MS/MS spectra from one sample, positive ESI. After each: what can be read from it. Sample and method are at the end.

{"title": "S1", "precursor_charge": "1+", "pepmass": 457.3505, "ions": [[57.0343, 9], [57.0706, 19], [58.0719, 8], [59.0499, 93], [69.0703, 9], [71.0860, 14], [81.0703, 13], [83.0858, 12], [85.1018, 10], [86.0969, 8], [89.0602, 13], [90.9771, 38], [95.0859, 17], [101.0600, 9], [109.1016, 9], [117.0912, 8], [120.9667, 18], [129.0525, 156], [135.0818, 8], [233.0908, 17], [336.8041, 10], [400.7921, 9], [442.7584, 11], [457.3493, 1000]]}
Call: Small ions: 117.0912 C6H13O2+, 109.1016 C8H13+, 101.0600 C5H9O2+, 95.0859 C7H11+, 89.0602 C4H9O2+, 85.1018 C6H13+, 83.0858 C6H11+, 81.0703 C6H9+, 71.0860 C5H11+, 69.0703 C5H9+. No formula scored well. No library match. RT = 42.8 min

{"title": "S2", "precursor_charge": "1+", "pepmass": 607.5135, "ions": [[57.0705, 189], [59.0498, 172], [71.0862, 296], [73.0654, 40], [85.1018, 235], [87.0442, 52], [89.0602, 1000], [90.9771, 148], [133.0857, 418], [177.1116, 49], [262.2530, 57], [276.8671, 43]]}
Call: Small ions: 89.0602 C4H9O2+, 87.0442 C4H7O2+, 85.1018 C6H13+, 71.0862 C5H11+, 59.0498 C3H7O+, 57.0705 C4H9+. No formula scored well. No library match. RT = 42.8 min

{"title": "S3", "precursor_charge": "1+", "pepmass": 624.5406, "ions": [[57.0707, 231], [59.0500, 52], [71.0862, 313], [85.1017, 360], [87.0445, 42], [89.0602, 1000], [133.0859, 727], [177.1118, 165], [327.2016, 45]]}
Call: Best ion formula, uncertain: C34H74NO8+. Likely class: Organooxygen compounds. RT = 42.8 min.
Peak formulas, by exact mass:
  m/z 327.2016 C14H31O8+
  m/z 87.0445 C4H7O2+
  m/z 85.1017 C6H13+
  m/z 71.0862 C5H11+
  m/z 59.0500 C3H7O+
  m/z 57.0707 C4H9+
Chance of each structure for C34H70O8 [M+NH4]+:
  CCCCCCCCCCOCCOCCOCCOCCOCCOCCOCCOCCCCCCCCCC (0.30)
  CC(C)CCCC(C)CCCC(C)CCCC(C)CCOCCOCCOCCOCCOCCOCCOCCO (0.06)
  CCCCCCCCCCCCCCCCCCCCOCCOCCOCCOCCOCCOCCOCCO (in silico) (0.06)
  something else (0.58)

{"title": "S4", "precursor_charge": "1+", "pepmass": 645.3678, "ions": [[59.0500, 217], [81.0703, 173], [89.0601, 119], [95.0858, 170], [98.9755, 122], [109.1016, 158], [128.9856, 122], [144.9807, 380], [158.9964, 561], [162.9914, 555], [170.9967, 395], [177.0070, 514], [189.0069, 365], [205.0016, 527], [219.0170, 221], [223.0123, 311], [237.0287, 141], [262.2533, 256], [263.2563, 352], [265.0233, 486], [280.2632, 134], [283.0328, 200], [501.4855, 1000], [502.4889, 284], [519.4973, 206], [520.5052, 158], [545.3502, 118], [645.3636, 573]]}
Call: Small ions: 109.1016 C8H13+, 95.0858 C7H11+, 89.0601 C4H9O2+, 81.0703 C6H9+. No formula scored well. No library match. RT = 42.8 min

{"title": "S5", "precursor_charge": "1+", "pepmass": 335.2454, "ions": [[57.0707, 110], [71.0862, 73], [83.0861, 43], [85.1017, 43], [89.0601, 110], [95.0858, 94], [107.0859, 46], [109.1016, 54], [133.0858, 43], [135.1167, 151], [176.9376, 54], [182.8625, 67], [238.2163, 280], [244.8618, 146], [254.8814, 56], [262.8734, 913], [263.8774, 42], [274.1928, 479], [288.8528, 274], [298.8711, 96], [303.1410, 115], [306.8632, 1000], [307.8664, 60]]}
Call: Small ions: 135.1167 C10H15+, 109.1016 C8H13+, 95.0858 C7H11+, 89.0601 C4H9O2+, 71.0862 C5H11+. No formula scored well. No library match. RT = 42.8 min

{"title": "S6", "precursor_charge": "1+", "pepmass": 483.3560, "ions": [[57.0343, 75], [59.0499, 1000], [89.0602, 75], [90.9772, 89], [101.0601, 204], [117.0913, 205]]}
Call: Best ion formula, uncertain: C23H52N2O6P+. Another ion of the same compound would help confirm this. RT = 43.0 min.
Peak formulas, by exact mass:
  m/z 117.0913 C6H13O2+
  m/z 101.0601 C5H9O2+
  m/z 59.0499 C3H7O+
  m/z 57.0343 C3H5O+

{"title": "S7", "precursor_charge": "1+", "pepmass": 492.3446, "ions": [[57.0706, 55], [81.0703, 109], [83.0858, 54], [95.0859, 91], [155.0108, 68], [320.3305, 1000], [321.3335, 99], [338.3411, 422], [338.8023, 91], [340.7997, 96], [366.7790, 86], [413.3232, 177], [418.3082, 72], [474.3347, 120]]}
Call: Ion formula C25H51NO6P+; adduct and structure open. RT = 43.0 min

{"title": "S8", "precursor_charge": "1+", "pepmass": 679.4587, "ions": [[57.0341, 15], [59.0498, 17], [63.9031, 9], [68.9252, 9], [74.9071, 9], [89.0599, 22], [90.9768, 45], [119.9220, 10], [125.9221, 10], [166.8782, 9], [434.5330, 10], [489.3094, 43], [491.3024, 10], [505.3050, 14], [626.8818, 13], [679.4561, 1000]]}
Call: Small ions: 89.0599 C4H9O2+, 59.0498 C3H7O+, 57.0341 C3H5O+. No formula scored well. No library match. RT = 43.0 min

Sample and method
Species: Bathymodiolus brooksi
Instrument: Q Exactive
Preparation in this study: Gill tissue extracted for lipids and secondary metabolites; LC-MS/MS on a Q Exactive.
This injection: material: gill tissue
Title: Bathymodiolus comp
MassIVE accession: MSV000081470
